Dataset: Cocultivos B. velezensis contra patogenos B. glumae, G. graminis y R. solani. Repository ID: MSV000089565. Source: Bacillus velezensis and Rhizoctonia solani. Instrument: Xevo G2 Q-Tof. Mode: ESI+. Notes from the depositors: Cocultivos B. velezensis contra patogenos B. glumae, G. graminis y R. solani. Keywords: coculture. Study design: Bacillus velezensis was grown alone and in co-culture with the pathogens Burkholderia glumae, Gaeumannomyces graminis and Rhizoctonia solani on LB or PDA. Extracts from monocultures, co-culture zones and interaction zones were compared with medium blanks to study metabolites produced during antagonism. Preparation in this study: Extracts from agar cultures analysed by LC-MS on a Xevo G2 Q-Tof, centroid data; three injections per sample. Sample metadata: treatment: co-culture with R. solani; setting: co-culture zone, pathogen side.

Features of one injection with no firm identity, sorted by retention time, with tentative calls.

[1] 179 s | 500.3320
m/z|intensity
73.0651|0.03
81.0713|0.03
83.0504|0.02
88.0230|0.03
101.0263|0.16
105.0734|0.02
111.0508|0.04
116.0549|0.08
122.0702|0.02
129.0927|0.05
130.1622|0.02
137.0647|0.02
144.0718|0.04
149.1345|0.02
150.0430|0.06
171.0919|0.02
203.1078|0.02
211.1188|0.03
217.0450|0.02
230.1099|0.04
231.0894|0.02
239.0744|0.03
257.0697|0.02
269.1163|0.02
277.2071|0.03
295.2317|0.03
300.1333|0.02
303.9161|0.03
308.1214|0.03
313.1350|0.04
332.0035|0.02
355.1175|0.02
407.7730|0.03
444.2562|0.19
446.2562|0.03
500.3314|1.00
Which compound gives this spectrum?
Fragments with one fitting formula: 83.0504 C5H7O+. Formula: undetermined. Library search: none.

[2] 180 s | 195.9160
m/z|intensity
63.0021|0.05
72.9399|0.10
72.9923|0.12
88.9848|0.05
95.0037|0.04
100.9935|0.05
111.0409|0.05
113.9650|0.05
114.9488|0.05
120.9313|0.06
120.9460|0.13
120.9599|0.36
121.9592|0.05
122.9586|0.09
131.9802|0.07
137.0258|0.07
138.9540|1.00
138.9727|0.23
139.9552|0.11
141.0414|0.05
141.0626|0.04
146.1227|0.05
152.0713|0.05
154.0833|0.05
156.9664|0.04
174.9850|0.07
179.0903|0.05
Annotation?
Likely inorganic or metal-containing ion. Estimated probability 0.65.

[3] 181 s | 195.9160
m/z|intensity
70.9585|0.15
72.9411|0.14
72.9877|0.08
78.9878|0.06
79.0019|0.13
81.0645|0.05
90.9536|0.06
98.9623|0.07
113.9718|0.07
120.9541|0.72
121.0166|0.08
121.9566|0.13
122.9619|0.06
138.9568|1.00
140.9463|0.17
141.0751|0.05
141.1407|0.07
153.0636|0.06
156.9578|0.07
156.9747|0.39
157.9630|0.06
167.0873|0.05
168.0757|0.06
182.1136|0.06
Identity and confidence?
Likely inorganic or metal-containing ion. Estimated probability 0.65.

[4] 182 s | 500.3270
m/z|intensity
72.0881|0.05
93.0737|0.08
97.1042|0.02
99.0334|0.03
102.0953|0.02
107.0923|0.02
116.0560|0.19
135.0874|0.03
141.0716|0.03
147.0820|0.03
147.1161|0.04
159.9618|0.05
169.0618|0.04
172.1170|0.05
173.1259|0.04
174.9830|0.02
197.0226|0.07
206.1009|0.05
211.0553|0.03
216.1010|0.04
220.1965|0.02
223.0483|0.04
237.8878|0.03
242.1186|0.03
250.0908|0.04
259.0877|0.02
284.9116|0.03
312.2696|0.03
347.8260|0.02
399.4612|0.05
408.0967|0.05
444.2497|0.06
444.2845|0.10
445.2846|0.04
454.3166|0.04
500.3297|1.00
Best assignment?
Fragments with one fitting formula: 169.0618 C7H9N2O3+, 141.0716 C11H9+. Formula: undetermined. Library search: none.

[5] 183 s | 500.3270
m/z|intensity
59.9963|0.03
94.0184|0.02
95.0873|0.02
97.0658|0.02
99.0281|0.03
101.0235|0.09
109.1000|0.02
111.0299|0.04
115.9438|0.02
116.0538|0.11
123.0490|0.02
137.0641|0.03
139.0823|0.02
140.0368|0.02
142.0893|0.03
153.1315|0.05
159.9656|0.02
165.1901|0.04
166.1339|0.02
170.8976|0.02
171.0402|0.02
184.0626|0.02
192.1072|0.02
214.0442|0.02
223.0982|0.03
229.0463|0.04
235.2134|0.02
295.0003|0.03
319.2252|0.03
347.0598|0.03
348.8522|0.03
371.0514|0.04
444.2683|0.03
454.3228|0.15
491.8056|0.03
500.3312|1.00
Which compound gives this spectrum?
Fragments with one fitting formula: 101.0235 C4H5O3+, 97.0658 C6H9O+. Formula: undetermined. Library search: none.

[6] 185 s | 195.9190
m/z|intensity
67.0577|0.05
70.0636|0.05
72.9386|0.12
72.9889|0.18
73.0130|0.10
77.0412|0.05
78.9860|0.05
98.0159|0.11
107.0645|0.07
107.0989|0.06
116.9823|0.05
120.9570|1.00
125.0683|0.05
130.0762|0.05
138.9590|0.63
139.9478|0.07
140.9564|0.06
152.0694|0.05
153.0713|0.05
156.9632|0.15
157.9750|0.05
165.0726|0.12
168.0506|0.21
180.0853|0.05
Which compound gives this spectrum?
Likely inorganic or metal-containing ion. A better scan would help confirm this. Estimated probability 0.78.

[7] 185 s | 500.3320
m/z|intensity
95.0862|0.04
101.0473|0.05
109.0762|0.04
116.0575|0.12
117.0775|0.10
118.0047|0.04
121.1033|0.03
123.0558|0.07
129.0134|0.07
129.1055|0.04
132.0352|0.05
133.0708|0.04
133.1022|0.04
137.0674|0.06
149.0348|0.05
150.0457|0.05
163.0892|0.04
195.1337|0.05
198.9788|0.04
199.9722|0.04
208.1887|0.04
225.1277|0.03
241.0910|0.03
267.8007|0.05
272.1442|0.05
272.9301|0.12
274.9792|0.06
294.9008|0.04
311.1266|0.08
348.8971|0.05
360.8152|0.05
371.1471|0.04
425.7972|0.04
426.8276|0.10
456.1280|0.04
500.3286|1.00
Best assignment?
Fragments with one fitting formula: 133.1022 C10H13+, 109.0762 C6H9N2+, 95.0862 C7H11+. Formula: undetermined. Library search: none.

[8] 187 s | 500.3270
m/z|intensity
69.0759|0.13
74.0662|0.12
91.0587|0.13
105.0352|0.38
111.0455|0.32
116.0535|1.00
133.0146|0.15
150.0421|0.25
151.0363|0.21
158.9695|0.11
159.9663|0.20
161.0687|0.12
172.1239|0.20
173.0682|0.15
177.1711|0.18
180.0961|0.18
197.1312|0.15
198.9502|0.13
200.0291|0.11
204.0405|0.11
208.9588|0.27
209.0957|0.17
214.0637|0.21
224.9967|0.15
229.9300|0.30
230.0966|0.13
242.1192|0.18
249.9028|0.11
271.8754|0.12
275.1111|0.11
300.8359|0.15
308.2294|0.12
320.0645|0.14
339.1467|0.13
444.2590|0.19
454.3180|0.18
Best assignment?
Fragments with one fitting formula: 111.0455 C6H7O2+. Formula: undetermined. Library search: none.

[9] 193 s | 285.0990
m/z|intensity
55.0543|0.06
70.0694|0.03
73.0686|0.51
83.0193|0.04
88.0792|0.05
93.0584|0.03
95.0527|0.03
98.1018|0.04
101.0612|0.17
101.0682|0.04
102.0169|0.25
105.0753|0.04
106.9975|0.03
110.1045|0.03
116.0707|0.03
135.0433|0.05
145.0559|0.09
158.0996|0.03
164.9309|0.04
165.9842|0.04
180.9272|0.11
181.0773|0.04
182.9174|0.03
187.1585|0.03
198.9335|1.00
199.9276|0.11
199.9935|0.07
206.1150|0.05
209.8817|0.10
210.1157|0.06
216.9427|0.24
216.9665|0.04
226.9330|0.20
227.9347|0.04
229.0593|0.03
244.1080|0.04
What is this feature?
Fragments with one fitting formula: 101.0612 C5H9O2+, 55.0543 C4H7+. Formula: undetermined. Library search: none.

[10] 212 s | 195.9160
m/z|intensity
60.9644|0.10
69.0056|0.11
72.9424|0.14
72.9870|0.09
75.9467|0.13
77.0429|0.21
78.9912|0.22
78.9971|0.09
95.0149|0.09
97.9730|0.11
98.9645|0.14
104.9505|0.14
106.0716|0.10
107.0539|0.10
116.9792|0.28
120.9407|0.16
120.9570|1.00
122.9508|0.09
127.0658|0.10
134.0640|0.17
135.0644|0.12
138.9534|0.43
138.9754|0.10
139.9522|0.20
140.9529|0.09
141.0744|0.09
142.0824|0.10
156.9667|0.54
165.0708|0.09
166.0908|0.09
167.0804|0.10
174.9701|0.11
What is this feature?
Likely inorganic or metal-containing ion. A better scan would help confirm this. Estimated probability 0.78.

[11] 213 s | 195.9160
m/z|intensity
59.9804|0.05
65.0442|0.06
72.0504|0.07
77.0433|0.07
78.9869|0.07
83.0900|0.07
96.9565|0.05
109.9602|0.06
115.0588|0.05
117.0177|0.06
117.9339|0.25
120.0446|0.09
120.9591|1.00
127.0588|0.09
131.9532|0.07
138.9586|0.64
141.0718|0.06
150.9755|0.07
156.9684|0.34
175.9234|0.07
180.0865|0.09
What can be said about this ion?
Likely inorganic or metal-containing ion. Estimated probability 0.65.

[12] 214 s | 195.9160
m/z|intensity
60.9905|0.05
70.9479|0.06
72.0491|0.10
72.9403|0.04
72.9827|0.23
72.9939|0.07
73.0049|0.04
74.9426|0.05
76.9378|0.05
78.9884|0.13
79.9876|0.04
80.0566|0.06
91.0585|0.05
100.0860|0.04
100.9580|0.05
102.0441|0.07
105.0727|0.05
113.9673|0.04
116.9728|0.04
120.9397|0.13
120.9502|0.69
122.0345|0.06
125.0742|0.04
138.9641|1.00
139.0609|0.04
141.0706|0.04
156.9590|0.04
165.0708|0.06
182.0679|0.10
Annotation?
Likely inorganic or metal-containing ion. A better scan would help confirm this. Estimated probability 0.78.

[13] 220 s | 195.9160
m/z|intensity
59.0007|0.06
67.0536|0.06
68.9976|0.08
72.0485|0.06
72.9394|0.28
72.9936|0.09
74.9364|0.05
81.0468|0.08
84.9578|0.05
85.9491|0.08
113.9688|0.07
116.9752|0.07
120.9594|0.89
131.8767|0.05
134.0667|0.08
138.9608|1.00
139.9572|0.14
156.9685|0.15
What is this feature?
Likely inorganic or metal-containing ion. Estimated probability 0.65.

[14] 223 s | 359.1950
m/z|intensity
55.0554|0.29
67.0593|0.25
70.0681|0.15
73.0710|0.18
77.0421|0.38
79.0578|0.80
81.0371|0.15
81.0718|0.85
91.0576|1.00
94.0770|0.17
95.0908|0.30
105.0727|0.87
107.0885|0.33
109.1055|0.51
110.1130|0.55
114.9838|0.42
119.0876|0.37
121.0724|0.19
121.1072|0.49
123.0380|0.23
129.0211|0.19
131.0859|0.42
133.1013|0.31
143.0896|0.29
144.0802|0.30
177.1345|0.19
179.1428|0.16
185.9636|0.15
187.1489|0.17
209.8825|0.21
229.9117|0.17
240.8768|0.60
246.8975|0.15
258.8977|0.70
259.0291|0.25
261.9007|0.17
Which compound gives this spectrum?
Fragments with one fitting formula: 133.1013 C10H13+, 131.0859 C10H11+, 55.0554 C4H7+. Formula: undetermined. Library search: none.

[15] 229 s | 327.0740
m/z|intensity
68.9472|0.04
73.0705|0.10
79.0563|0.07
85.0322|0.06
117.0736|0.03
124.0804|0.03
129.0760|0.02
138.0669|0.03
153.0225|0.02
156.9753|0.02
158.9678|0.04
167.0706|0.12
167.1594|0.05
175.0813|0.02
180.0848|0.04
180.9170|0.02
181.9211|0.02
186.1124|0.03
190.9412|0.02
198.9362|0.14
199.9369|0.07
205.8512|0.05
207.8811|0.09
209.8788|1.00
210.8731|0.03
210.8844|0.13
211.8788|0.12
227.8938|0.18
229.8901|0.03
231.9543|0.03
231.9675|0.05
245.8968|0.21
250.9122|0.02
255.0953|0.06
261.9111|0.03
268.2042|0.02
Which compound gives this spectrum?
Likely inorganic or metal-containing ion. Estimated probability 0.65.

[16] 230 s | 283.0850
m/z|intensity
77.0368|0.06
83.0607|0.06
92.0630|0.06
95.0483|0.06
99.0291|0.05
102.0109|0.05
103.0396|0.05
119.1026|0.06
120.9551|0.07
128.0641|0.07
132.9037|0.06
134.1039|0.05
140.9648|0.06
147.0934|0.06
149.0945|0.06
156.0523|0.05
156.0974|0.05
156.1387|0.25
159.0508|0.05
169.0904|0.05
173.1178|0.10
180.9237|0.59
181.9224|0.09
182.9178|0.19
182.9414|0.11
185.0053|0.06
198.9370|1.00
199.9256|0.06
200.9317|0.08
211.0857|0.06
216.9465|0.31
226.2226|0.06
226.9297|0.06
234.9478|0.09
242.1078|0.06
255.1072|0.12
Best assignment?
Fragments with one fitting formula: 147.0934 C9H11N2+, 103.0396 C4H7O3+, 83.0607 C4H7N2+. Formula: undetermined. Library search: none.
